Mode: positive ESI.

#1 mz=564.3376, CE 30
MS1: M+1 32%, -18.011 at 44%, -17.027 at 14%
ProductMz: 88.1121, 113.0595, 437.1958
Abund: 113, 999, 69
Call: Ion formula probably C27H50NO11+. A better scan would help confirm this. Retention 1.4 min.
Peak formulas, by exact mass: 88.1121 = C5H14N+; 113.0595 = C6H9O2+

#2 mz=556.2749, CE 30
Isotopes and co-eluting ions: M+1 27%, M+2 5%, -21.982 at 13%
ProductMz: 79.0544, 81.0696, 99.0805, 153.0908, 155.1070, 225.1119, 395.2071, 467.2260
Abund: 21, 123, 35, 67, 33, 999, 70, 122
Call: Likely formula C27H38O11 ([M+NH4]+, ion C27H42NO11+). Class: Carboxylic acids and derivatives. Retention 1.4 min.
Peak formulas, by exact mass: 81.0696 = C6H9+; 153.0908 = C9H13O2+; 225.1119 = C12H17O4+; 467.2260 = C24H35O9+ loss of C3H7NO2
Chance of each structure for C27H38O11 [M+NH4]+: C=CC(=O)OCC(CC)(COCCC(=O)OCC(CC)(COC(=O)C=C)COC(=O)C=C)COC(=O)C=C 46%; C=CC(=O)OCCC(=O)OCC(CC)(COCC(CC)(COC(=O)C=C)COC(=O)C=C)COC(=O)C=C (in silico) 4%; not listed 50%

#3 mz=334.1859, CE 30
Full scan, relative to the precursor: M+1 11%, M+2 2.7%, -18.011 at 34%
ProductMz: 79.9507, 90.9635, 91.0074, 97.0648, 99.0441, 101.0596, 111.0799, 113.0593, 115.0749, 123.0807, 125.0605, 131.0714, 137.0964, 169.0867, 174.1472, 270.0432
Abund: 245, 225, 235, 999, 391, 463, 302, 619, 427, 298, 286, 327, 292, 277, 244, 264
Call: Likely formula C15H24O7 ([M+NH4]+, ion C15H28NO7+). Retention 1.4 min.
Peak formulas, by exact mass: 97.0648 = C6H9O+; 99.0441 = C5H7O2+; 101.0596 = C5H9O2+; 111.0799 = C7H11O+; 113.0593 = C6H9O2+; 115.0749 = C6H11O2+; 123.0807 = C8H11O+; 137.0964 = C9H13O+ loss of C6H15NO6

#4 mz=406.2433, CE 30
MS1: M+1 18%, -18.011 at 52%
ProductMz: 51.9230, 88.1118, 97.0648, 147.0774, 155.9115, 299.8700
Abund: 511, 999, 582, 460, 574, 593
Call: Ion formula probably C19H36NO8+. A better scan would help confirm this. Some main peaks are unassigned, so the spectrum may be mixed. Retention 1.4 min.

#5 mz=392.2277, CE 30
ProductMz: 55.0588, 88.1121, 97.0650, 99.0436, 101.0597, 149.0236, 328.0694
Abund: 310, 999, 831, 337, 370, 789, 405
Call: Ion formula probably C18H34NO8+. The spectrum may be mixed. Retention 1.4 min.
Peak formulas, by exact mass: 88.1121 = C5H14N+; 97.0650 = C6H9O+; 99.0436 = C5H7O2+; 101.0597 = C5H9O2+; 149.0236 = C8H5O3+

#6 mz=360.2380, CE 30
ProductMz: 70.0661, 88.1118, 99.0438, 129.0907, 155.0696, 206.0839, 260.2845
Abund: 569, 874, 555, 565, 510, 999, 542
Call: Ion formula C18H34NO6+; adduct and structure open. A better scan would help confirm this. The spectrum may be mixed. Retention 1.4 min.
Peak formulas, by exact mass: 88.1118 = C5H14N+; 99.0438 = C5H7O2+; 129.0907 = C7H13O2+; 155.0696 = C8H11O3+

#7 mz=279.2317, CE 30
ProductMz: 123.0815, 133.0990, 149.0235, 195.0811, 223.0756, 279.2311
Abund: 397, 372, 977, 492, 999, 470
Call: Ion formula C18H31O2+; adduct and structure open. A better scan would help confirm this. Some main peaks are unassigned, so the spectrum may be mixed. The spectrum may be mixed. Retention 1.4 min.

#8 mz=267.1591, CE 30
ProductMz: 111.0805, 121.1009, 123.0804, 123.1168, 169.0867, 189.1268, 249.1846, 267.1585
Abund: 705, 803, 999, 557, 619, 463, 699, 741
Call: Ion formula probably C15H23O4+. The spectrum may be mixed. Retention 1.4 min.
Peak formulas, by exact mass: 111.0805 = C7H11O+ loss of C8H12O3; 121.1009 = C9H13+ loss of C6H10O4; 123.0804 = C8H11O+ loss of C7H12O3; 123.1168 = C9H15+ loss of C6H8O4; 189.1268 = C13H17O+ loss of C2H6O3; 267.1585 = C15H23O4+ (precursor)
Chance of each structure for C15H22O4 [M+H]+: CC(=O)C=CC12OC1(C)C(OC(C)=O)CCC2(C)C 10%; [2-ethyl-3-oxo-2-[(E)-3-oxohex-4-enyl]cyclopentyl] acetate, CC=CC(=O)CCC1(CC)C(=O)CCC1OC(C)=O 8%; 3,3,6,6,9,9-hexamethylcyclononane-1,2,4,5-tetrone, CC1(C)CCC(C)(C)C(=O)C(=O)C(C)(C)C(=O)C1=O 7%; not listed 75%

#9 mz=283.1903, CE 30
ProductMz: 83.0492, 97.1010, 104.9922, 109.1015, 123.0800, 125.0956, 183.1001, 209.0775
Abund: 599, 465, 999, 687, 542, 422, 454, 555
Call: Ion formula probably C16H27O4+. A better scan would help confirm this. The spectrum may be mixed. Retention 1.4 min.
Peak formulas, by exact mass: 83.0492 = C5H7O+; 97.1010 = C7H13+ loss of C9H14O4; 109.1015 = C8H13+ loss of C8H14O4; 123.0800 = C8H11O+ loss of C8H16O3; 125.0956 = C8H13O+ loss of C8H14O3

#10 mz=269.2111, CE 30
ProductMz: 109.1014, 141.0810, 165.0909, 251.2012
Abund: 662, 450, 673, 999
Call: Ion formula C16H29O3+; adduct and structure open. The spectrum may be mixed. Retention 1.5 min.

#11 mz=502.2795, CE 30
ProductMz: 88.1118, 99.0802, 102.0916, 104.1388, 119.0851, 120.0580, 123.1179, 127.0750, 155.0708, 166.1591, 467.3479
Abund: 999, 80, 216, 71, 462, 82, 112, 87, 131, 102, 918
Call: Fragments with one fitting formula: 166.1591 C11H20N+, 127.0750 C7H11O2+, 119.0851 C9H11+, 102.0916 C5H12NO+, 99.0802 C6H11O+, 88.1118 C5H14N+. The spectrum may be mixed. Retention 1.5 min.

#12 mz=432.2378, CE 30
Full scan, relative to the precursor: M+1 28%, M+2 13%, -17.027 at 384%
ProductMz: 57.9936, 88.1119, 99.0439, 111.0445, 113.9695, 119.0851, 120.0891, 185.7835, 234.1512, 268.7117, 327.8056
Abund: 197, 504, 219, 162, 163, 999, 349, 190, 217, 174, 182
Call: Ion formula probably C24H34NO6+. A better scan would help confirm this. Retention 1.5 min.
Peak formulas, by exact mass: 88.1119 = C5H14N+; 99.0439 = C5H7O2+; 111.0445 = C6H7O2+; 119.0851 = C9H11+

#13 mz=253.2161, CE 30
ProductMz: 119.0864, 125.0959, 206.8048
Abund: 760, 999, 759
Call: Ion formula probably C16H29O2+. The spectrum may be mixed. Retention 1.5 min.

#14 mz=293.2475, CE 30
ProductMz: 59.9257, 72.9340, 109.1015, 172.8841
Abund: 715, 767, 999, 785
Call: Ion formula probably C19H33O2+. A better scan would help confirm this. The spectrum may be mixed. Retention 1.5 min.

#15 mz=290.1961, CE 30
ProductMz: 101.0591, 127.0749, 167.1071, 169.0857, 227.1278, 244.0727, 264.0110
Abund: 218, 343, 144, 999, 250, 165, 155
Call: Ion formula probably C14H28NO5+. A better scan would help confirm this. Some main peaks are unassigned, so the spectrum may be mixed. The spectrum may be mixed. Retention 1.5 min.

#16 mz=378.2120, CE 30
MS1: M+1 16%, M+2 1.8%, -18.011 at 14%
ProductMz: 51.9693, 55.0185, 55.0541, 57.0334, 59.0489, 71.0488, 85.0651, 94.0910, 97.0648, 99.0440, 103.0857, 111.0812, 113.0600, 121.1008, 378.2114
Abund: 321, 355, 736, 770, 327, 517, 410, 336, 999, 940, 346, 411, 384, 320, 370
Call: Likely formula C17H28O8 ([M+NH4]+, ion C17H32NO8+). A better scan would help confirm this. Retention 1.5 min.
Peak formulas, by exact mass: 55.0185 = C3H3O+; 55.0541 = C4H7+; 57.0334 = C3H5O+; 59.0489 = C3H7O+; 71.0488 = C4H7O+; 85.0651 = C5H9O+; 97.0648 = C6H9O+; 99.0440 = C5H7O2+; 111.0812 = C7H11O+; 113.0600 = C6H9O2+; 121.1008 = C9H13+; 378.2114 = C17H32NO8+ (precursor)
Chance of each structure for C17H28O8 [M+NH4]+: C(OCC(COCC1CO1)(COCC1CO1)COCC1CO1)C1CO1 34%; CCC(=O)OCC(COC(=O)CC)(COC(=O)CC)COC(=O)CC 5%; not listed 61%

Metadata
Sample origin: Caenorhabditis elegans
Instrument: Thermo Orbitrap ID-X Tribrid
Sample metadata: material: whole worms (day 1 adults); genotype: osm-8(dr170) mutant; method: positive mode lipidomics, C18; time: day 1 adult; medium: NGM plates with OP50, 51 mM NaCl; sample source: C.Elegans tissue
Study: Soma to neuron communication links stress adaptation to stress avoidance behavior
